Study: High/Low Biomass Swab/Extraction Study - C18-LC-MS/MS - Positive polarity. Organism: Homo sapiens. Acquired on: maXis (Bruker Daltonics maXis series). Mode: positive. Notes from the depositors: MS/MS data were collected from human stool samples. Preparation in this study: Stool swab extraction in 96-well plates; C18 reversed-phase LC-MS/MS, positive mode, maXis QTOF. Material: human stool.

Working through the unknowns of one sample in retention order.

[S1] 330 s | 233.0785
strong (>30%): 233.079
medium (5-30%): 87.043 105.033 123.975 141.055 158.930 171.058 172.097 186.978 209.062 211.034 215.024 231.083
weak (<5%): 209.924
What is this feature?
Best ion formula, uncertain: C11H14NaO4+. This ion alone may not settle the call.

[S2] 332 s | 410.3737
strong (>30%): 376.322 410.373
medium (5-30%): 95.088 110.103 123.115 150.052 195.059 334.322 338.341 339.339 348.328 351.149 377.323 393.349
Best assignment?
Mass differences fit NH3 to 393.349. Candidate ion formulas, none certain: C24H48N3O2+, score 0.75. Top candidate: [M+H]+ of C24H47N3O2. Assuming C24H48N3O2+: peaks explained: 393.349 C24H45N2O2+, 348.328 C23H42NO+, 338.341 C22H44NO+. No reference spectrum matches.

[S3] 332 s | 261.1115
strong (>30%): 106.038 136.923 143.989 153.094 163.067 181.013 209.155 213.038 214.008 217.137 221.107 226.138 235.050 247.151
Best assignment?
Best ion formula, uncertain: C13H18NaO4+. This ion alone may not settle the call. Some main peaks are unassigned, so the spectrum may be mixed.

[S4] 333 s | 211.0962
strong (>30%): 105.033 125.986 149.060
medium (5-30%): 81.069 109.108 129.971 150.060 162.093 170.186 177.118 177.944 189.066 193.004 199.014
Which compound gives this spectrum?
Peaks explained: 149.060 C9H9O2+, 105.033 C7H5O+, 81.069 C6H9+. Best ion formula, uncertain: C11H15O4+. Some main peaks are unassigned, so the spectrum may be mixed.

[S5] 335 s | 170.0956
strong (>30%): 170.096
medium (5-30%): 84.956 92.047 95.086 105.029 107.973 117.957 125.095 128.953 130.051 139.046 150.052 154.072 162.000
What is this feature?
By mass alone: 95.086 C7H11+. No formula scored well. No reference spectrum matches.

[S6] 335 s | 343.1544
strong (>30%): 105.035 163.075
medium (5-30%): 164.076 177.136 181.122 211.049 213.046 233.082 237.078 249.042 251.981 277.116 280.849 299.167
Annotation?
Fragment formulas: 299.167 C19H23O3+, 181.122 C11H17O2+, 163.075 C10H11O2+, 105.035 C7H5O+. Tentatively Di(propylene glycol) dibenzoate, CC(COCC(C)OC(=O)c1ccccc1)OC(=O)c1ccccc1 (C20H22O5, [M+H]+).
Structure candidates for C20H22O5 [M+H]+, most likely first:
  Di(propylene glycol) dibenzoate, CC(COCC(C)OC(=O)c1ccccc1)OC(=O)c1ccccc1: 54%
  2-(2-benzoyloxypropoxy)propyl benzoate, CC(COC(=O)c1ccccc1)OCC(C)OC(=O)c1ccccc1: 7%
  3-(3-benzoyloxypropoxy)propyl benzoate, O=C(OCCCOCCCOC(=O)c1ccccc1)c1ccccc1: 7%
  3-(2-benzoyloxypropoxy)propyl benzoate, CC(COCCCOC(=O)c1ccccc1)OC(=O)c1ccccc1: 3%
  not listed: 29%

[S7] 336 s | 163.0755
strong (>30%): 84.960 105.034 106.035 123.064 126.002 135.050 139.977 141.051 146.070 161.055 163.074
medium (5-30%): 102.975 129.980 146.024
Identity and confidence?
Best ion formula, uncertain: C10H11O2+. A better scan would help confirm this. Some main peaks are unassigned, so the spectrum may be mixed.

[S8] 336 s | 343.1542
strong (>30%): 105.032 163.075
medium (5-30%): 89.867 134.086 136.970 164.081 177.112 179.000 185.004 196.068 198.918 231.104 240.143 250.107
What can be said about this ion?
Composition C20H23O5+; not identified further. A better scan would help confirm this. Some main peaks are unassigned, so the spectrum may be mixed.

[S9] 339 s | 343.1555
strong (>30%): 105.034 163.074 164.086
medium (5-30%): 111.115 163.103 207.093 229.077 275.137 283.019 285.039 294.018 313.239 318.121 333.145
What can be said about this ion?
Tentatively Di(propylene glycol) dibenzoate, CC(COCC(C)OC(=O)c1ccccc1)OC(=O)c1ccccc1 or a related isomer (C20H22O5, [M+H]+). Some main peaks are unassigned, so the spectrum may be mixed.

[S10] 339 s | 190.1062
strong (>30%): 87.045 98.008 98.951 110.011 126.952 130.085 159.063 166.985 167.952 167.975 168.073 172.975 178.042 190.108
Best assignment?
Mass differences fit CH5N to 159.063, C2H4O2 to 130.085. Best ion formula, uncertain: C8H16NO4+. A better scan would help confirm this. Some main peaks are unassigned, so the spectrum may be mixed.

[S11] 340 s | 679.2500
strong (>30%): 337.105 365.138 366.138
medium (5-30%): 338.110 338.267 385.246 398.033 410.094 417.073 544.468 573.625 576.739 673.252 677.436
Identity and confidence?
Best ion formula, uncertain: C38H40NaO10+. This ion alone may not settle the call.

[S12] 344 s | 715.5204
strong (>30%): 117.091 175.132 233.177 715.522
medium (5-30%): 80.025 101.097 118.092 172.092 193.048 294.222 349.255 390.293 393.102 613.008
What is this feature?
Assigned ions: 349.255 C25H33O+, 233.177 C12H25O4+, 193.048 C10H9O4+, 175.132 C9H19O3+, 117.091 C6H13O2+, 101.097 C6H13O+. Best ion formula, uncertain: C36H75O13+.

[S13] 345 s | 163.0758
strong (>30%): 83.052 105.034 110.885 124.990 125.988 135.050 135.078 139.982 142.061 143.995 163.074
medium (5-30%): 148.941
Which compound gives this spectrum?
Composition C10H11O2+; not identified further. Possibly formed in the source. Some main peaks are unassigned, so the spectrum may be mixed.

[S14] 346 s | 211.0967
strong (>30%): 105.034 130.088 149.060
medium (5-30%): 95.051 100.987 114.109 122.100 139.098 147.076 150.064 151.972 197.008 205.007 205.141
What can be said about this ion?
Ion C11H15O4+, likely [M+H]+ of C11H14O4; structure open. Some main peaks are unassigned, so the spectrum may be mixed.

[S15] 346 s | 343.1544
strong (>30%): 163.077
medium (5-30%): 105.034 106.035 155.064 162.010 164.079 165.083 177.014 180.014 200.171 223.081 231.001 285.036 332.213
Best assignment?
Fragment formulas: 163.077 C10H11O2+, 105.034 C7H5O+. [M+H]+ of C20H22O5; probably Di(propylene glycol) dibenzoate, CC(COCC(C)OC(=O)c1ccccc1)OC(=O)c1ccccc1 or a near isomer. Some main peaks are unassigned, so the spectrum may be mixed.

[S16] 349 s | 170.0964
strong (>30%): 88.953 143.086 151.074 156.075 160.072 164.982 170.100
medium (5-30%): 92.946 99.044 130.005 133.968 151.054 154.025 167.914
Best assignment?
Mass differences fit HCN to 143.086. By mass alone: 143.086 C11H11+. No formula scored well. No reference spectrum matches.

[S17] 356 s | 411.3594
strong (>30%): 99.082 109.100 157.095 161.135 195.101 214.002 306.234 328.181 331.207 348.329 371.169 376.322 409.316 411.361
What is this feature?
Mass differences fit H2O + NH3 to 376.322. By mass alone: 99.082 C6H11O+. No formula scored well. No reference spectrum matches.

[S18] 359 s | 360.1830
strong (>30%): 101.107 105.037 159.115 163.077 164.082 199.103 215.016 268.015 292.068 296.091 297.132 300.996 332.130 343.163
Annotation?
Composition C20H26NO5+; not identified further. A better scan would help confirm this. Some main peaks are unassigned, so the spectrum may be mixed.

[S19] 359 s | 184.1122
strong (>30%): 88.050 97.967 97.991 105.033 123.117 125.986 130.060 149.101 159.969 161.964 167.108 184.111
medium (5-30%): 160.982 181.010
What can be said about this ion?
No formula scored well. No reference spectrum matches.

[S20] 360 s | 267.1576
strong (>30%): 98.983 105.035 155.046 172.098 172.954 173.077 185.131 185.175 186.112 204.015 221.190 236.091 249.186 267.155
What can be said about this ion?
No formula scored well. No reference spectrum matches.

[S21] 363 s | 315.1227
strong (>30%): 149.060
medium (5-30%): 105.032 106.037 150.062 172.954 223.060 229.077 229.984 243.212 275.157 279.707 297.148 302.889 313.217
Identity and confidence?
Tentatively Diethylene glycol dibenzoate, O=C(OCCOCCOC(=O)c1ccccc1)c1ccccc1 or a related isomer (C18H18O5, [M+H]+).
Structure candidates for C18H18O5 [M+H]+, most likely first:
  Diethylene glycol dibenzoate, O=C(OCCOCCOC(=O)c1ccccc1)c1ccccc1: 43%
  not listed: 57%

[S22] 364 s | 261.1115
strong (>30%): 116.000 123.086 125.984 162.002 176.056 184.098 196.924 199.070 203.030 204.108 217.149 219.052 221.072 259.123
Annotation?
Best ion formula, uncertain: C13H18NaO4+. This ion alone may not settle the call.

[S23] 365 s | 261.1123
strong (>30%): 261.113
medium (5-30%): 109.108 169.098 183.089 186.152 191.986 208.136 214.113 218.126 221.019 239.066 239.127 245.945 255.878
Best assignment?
Best ion formula, uncertain: C13H18NaO4+. This ion alone may not settle the call. Some main peaks are unassigned, so the spectrum may be mixed.

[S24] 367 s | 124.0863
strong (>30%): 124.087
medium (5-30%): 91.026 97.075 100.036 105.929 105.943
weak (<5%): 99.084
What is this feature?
Mass differences fit HCN to 97.075. Best ion formula, uncertain: C6H10N3+. A better scan would help confirm this.

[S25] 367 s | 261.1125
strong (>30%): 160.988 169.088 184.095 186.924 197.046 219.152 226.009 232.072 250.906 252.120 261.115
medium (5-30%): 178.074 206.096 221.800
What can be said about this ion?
Best ion formula, uncertain: C13H18NaO4+. This ion alone may not settle the call. Some main peaks are unassigned, so the spectrum may be mixed.

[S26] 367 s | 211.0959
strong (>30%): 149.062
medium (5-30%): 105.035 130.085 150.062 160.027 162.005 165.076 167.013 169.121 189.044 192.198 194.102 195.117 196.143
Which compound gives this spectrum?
Best ion formula, uncertain: C11H15O4+. A better scan would help confirm this. Some main peaks are unassigned, so the spectrum may be mixed.

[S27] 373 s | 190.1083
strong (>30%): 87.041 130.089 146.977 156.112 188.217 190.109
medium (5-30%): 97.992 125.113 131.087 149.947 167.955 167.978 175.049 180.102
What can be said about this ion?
Best ion formula, uncertain: C8H16NO4+. A better scan would help confirm this. Some main peaks are unassigned, so the spectrum may be mixed.

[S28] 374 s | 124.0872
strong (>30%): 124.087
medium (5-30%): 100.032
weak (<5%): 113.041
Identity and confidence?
Best ion formula, uncertain: C6H10N3+. A better scan would help confirm this.

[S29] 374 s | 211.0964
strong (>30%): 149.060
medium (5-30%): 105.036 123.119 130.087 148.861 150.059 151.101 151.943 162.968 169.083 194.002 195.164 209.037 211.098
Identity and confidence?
Best ion formula, uncertain: C11H15O4+. A better scan would help confirm this. Some main peaks are unassigned, so the spectrum may be mixed.
